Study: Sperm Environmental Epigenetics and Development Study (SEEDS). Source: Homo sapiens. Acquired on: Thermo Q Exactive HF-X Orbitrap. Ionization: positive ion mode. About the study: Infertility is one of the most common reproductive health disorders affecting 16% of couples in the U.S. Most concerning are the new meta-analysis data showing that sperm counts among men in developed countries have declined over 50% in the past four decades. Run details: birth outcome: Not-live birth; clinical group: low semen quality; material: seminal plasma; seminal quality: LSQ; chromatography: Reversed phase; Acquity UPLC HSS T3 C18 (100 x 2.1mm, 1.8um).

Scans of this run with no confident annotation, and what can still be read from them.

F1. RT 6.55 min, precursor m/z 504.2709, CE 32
56.0264:3 70.0651:3[C4H8N+] 72.0809:7[C4H10N+] 83.0605:4[C4H7N2+] 84.0447:7[C4H6NO+] 84.0809:8[C5H10N+] 86.0966:13[C5H12N+] 87.0553:3[C3H7N2O+] 88.0393:4[C3H6NO2+] 95.0609:5[C5H7N2+] 110.0715:65[C5H8N3+] 112.0875:3[C5H10N3+] 120.0804:3[C8H10N+] 129.1026:7[C6H13N2O+] 136.0761:2 156.0771:16[C6H10N3O2+] 201.1241:11[C9H17N2O3+] 237.1259:3 440.2544:5[C25H34N3O4+ (CH2O2 + H2O lost)] 458.2641:18[C25H36N3O5+ (CH2O2 lost)] 486.2639:4 504.2715:100[C26H38N3O7+ precursor]
Annotation: Ion formula probably C26H38N3O7+. This ion alone may not settle the call. Confidence 0.66. The spectrum may be mixed.

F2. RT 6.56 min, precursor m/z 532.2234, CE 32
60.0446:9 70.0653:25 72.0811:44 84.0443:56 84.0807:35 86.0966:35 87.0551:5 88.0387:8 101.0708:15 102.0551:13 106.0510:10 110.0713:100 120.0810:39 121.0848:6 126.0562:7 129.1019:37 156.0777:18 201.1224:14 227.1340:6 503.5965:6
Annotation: Fragments with one fitting formula: 120.0810 C8H10N+, 110.0713 C5H8N3+, 102.0551 C4H8NO2+, 101.0708 C4H9N2O+, 87.0551 C3H7N2O+, 86.0966 C5H12N+, 84.0807 C5H10N+, 84.0443 C4H6NO+, 72.0811 C4H10N+, 70.0653 C4H8N+, 60.0446 C2H6NO+. Possible markers: 120.0810 (phenylalanine immonium), 110.0713 (histidine immonium), 86.0966 (leucine or isoleucine immonium). Candidate ion formulas, none certain: C33H30N3O4+, score 0.49. The spectrum may be mixed.

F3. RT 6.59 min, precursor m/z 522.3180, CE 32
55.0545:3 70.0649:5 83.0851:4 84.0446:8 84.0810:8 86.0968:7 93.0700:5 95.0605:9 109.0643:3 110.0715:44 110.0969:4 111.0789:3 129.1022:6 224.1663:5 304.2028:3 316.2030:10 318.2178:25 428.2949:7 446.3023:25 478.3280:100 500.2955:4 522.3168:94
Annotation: Precursor loses CO2 to 478.3280. Fragments with one fitting formula: 129.1022 C6H13N2O+, 110.0715 C5H8N3+, 95.0605 C5H7N2+, 86.0968 C5H12N+, 84.0810 C5H10N+, 84.0446 C4H6NO+, 70.0649 C4H8N+. Possible markers: 110.0715 (histidine immonium). Candidate ion formulas, none certain: C27H44N3O7+, score 0.45.

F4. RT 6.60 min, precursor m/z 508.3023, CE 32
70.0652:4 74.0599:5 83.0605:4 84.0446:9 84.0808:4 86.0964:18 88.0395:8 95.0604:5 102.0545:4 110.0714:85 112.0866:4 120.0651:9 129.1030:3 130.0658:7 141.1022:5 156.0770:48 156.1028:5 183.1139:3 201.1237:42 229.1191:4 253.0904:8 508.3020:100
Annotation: Candidate ion formulas, none certain: C26H42N3O7+, score 0.71. If right, neutral C26H41N3O7, [M+H]+. Assuming C26H42N3O7+: fragments: 229.1191 C10H17N2O4+, 201.1237 C9H17N2O3+, 156.1028 C8H14NO2+, 156.0770 C6H10N3O2+, 141.1022 C7H13N2O+, 130.0658 C9H8N+, 120.0651 C4H10NO3+, 112.0866 C5H10N3+, 110.0714 C5H8N3+, 102.0545 C4H8NO2+, 95.0604 C5H7N2+, 88.0395 C3H6NO2+, 86.0964 C5H12N+, 84.0808 C5H10N+, 84.0446 C4H6NO+, 83.0605 C4H7N2+, 74.0599 C3H8NO+, 70.0652 C4H8N+.

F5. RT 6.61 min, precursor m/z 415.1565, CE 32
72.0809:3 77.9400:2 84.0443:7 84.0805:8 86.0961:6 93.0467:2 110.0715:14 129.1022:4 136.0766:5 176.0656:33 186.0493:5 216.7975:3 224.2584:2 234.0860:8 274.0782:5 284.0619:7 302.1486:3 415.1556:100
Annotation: Fragments with one fitting formula: 129.1022 C6H13N2O+, 110.0715 C5H8N3+, 86.0961 C5H12N+, 84.0805 C5H10N+, 84.0443 C4H6NO+, 72.0809 C4H10N+. Possible markers: 110.0715 (histidine immonium), 86.0961 (leucine or isoleucine immonium), 84.0805 (lysine or pipecolate immonium).

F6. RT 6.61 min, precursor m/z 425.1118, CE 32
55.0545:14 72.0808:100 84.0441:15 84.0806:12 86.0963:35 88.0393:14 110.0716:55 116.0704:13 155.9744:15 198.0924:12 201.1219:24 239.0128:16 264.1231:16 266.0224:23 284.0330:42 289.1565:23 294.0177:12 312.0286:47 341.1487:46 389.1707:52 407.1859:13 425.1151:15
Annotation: Fragments with one fitting formula: 116.0704 C5H10NO2+, 110.0716 C5H8N3+, 88.0393 C3H6NO2+, 86.0963 C5H12N+, 84.0806 C5H10N+, 84.0441 C4H6NO+, 72.0808 C4H10N+, 55.0545 C4H7+. Possible markers: 110.0716 (histidine immonium), 86.0963 (leucine or isoleucine immonium), 84.0441 (glutamate or glutamine fragment).

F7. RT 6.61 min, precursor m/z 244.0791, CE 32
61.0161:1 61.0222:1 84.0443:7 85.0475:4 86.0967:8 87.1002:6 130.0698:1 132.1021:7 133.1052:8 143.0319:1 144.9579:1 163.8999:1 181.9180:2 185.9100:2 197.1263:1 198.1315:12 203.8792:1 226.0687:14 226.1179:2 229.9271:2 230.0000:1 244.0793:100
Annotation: The ion is C8H15NNaO6+. This scan alone may not settle the call.

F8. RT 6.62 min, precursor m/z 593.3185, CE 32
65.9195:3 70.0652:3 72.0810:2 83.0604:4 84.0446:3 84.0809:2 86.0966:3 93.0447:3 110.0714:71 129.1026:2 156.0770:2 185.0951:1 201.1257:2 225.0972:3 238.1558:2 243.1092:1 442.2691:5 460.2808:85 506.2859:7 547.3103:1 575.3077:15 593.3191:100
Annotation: Precursor loses H2O to 575.3077. Candidate ion formulas, none certain: C29H45N4O9+, score 0.65. If right, neutral C29H44N4O9, [M+H]+. Assuming C29H45N4O9+: peaks explained: 575.3077 C29H43N4O8+, 506.2859 C26H40N3O7+, 460.2808 C25H38N3O5+, 442.2691 C25H36N3O4+, 110.0714 C5H8N3+, 86.0966 C5H12N+, 83.0604 C4H7N2+.
